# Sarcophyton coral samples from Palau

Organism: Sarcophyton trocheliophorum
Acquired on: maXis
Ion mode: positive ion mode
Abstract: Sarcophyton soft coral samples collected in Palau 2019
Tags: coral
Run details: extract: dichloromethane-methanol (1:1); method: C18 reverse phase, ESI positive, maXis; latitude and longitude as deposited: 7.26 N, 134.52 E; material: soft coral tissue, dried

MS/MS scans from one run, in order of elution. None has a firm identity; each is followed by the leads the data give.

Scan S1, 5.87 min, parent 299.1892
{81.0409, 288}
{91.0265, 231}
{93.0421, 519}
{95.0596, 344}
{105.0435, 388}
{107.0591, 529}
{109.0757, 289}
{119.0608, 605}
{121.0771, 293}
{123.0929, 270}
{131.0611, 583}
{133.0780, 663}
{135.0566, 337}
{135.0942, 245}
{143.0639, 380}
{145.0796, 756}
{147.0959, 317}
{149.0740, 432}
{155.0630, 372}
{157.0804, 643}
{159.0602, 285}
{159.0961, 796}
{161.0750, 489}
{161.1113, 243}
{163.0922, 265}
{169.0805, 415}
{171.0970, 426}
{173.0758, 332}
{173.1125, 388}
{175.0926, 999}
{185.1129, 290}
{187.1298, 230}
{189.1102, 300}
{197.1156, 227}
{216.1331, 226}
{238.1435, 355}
Small ions: 109.0757 C6H9N2+. No confident formula. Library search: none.

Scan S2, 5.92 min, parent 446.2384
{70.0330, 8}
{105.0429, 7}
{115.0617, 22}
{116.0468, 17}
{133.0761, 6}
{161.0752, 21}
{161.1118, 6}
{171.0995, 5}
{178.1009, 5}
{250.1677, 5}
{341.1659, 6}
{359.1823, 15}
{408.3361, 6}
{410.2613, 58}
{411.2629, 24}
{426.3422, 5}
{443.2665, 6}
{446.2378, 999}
Losses from the precursor: HCl to 410.2613. No confident formula. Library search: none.

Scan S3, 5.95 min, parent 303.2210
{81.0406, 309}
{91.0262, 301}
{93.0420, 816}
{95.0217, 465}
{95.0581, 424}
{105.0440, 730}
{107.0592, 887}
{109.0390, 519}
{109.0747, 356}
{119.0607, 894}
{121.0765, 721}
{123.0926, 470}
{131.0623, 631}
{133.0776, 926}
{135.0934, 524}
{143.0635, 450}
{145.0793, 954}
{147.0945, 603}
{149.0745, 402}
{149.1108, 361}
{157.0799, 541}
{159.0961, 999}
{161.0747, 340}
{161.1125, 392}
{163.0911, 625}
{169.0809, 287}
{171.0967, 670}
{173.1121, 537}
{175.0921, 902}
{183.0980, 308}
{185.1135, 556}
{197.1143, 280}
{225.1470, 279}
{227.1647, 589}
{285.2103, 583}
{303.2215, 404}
Losses from the precursor: H2O to 285.2103. No confident formula. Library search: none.

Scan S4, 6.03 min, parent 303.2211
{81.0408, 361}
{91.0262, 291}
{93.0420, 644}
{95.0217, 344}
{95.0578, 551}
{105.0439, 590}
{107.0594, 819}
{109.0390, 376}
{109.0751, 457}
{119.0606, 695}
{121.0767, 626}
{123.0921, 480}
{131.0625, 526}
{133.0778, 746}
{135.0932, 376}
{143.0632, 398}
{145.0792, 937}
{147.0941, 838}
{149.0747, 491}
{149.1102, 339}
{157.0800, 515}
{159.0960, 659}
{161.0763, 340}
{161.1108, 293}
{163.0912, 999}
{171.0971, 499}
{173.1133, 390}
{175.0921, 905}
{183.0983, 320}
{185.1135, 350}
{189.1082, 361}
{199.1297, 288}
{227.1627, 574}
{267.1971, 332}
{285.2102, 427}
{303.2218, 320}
Losses from the precursor: H2O to 285.2102. No confident formula. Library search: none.

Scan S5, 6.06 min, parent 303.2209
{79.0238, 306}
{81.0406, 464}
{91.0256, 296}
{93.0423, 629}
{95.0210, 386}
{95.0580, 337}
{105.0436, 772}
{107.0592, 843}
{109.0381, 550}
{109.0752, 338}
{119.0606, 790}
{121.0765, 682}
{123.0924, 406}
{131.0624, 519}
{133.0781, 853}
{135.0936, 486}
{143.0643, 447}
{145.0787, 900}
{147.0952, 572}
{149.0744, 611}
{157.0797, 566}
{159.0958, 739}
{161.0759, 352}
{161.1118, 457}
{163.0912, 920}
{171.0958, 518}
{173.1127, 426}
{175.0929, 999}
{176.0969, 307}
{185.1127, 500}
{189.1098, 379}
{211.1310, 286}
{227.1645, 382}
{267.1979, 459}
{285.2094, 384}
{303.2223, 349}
Losses from the precursor: H2O to 285.2094. No confident formula. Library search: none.

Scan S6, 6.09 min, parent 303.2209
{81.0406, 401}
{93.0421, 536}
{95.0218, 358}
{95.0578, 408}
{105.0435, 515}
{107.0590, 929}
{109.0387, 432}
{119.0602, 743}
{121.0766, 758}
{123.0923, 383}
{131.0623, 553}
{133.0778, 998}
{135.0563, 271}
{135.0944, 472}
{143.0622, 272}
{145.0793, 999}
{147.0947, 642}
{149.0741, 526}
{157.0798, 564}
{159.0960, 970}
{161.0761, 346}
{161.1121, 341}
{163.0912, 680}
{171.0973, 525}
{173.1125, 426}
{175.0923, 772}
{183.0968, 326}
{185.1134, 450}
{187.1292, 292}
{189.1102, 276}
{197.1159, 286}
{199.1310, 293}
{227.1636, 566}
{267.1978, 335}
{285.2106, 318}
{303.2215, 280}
Losses from the precursor: H2O to 285.2106. No confident formula. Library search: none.

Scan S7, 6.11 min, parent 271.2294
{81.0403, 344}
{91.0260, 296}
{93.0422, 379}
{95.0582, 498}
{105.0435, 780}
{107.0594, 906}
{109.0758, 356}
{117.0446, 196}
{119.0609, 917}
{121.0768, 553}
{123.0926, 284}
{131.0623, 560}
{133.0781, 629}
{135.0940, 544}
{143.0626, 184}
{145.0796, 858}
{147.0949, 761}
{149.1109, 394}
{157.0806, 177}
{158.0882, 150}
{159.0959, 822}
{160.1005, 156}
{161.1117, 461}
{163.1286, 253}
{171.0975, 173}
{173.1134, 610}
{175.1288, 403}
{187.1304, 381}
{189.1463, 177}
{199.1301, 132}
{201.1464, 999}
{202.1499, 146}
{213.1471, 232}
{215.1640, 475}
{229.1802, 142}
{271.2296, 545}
No confident formula. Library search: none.

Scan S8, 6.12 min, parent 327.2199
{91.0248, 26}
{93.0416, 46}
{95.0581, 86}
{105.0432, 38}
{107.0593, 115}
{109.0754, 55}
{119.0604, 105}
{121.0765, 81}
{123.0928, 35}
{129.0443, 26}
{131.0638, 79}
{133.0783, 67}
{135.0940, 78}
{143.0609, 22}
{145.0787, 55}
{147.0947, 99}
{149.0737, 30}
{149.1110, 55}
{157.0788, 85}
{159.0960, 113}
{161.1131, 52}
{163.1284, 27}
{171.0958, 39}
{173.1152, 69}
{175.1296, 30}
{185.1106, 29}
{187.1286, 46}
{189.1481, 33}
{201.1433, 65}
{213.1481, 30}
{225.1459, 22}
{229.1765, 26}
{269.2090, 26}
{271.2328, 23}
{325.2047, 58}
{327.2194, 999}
Small ions: 143.0609 C9H7N2+, 121.0765 C7H9N2+, 119.0604 C7H7N2+, 109.0754 C6H9N2+. No confident formula. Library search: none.

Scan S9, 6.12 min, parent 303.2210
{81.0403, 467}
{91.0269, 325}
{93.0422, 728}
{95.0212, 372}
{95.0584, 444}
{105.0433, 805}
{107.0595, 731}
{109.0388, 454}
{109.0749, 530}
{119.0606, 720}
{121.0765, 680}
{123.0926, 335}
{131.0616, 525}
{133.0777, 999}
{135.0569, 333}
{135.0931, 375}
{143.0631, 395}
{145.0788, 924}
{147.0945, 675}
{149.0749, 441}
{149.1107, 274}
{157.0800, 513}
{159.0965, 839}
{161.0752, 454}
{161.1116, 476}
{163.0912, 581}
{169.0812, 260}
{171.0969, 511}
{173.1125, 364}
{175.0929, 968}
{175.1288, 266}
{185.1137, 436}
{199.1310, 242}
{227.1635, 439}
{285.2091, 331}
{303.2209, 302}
Losses from the precursor: H2O to 285.2091. No confident formula. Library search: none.

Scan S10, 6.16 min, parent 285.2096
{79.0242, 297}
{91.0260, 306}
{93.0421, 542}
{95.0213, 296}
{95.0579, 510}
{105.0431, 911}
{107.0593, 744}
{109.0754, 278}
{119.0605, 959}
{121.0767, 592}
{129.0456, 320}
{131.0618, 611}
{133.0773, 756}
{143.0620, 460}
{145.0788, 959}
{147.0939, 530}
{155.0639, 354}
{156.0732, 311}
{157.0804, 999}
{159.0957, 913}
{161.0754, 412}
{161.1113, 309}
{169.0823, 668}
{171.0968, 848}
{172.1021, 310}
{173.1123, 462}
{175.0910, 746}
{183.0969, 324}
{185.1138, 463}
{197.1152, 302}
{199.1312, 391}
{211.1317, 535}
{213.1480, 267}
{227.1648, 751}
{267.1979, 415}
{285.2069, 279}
Losses from the precursor: H2O to 267.1979. No confident formula. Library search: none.

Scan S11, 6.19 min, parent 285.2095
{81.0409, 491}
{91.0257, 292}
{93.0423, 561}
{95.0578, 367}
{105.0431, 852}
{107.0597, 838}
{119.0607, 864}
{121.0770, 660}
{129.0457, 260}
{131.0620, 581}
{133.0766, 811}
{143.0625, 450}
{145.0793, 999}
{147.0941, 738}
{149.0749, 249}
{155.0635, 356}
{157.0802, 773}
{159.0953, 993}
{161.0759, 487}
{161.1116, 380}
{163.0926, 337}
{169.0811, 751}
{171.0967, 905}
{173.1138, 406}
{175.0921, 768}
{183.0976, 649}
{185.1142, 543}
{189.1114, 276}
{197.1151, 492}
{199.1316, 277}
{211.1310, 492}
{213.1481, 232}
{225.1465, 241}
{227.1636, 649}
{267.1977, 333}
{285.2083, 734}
Losses from the precursor: H2O to 267.1977. Small ions: 119.0607 C7H7N2+. No confident formula. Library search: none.

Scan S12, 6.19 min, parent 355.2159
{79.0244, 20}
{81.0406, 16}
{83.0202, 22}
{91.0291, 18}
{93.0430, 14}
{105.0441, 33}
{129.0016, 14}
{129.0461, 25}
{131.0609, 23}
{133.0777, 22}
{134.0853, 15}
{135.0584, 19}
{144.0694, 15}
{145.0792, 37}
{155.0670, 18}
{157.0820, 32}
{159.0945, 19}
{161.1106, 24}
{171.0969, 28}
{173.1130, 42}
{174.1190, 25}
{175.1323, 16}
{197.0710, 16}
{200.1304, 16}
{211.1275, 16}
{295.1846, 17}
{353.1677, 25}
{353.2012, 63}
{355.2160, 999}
Small ions: 131.0609 C8H7N2+, 91.0291 C5H3N2+. No confident formula. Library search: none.

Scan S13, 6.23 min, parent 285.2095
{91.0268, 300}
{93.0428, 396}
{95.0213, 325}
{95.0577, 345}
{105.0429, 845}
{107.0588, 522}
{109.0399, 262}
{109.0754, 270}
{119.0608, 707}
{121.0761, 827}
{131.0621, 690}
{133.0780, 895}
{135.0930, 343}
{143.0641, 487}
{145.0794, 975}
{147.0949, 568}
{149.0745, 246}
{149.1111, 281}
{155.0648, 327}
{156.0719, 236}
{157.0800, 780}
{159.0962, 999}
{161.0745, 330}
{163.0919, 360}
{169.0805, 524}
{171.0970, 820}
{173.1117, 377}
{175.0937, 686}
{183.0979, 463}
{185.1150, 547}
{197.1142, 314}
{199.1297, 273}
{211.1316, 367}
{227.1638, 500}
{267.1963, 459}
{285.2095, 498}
Small ions: 119.0608 C7H7N2+, 109.0754 C6H9N2+. No confident formula. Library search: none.

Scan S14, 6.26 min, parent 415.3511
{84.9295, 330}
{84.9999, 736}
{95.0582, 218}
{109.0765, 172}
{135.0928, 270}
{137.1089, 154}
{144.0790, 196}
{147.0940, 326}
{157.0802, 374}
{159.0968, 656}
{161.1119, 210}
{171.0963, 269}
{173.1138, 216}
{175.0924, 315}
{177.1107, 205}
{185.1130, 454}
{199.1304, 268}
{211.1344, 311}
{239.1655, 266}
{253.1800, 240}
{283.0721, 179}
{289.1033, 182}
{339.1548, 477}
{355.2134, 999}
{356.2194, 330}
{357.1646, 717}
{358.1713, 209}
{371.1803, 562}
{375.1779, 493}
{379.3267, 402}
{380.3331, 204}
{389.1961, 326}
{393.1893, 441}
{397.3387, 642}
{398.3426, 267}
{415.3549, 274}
Losses from the precursor: H2O to 397.3387. Small ions: 109.0765 C6H9N2+. No confident formula. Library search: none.

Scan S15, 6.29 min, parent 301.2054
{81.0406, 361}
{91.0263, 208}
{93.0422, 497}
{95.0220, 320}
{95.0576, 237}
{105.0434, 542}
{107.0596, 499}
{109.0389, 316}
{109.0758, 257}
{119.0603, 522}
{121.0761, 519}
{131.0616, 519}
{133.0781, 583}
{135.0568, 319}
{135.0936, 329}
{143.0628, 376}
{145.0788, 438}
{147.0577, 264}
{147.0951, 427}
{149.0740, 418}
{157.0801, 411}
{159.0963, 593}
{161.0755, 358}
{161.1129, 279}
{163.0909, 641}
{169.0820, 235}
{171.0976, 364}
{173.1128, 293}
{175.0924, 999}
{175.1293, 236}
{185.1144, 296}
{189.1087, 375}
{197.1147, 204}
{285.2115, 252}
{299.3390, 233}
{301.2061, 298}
Small ions: 109.0758 C6H9N2+. No confident formula. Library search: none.

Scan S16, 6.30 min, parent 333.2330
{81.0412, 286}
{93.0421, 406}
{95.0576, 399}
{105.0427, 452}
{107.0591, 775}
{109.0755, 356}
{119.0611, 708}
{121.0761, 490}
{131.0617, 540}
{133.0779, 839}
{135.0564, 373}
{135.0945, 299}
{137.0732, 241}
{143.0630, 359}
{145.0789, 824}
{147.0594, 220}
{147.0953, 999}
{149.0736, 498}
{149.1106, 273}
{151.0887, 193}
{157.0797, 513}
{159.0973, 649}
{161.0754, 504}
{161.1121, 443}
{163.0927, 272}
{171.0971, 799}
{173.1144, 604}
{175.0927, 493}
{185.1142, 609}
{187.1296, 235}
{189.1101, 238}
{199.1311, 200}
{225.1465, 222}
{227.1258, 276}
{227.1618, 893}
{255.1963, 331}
Small ions: 121.0761 C7H9N2+, 109.0755 C6H9N2+. No confident formula. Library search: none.
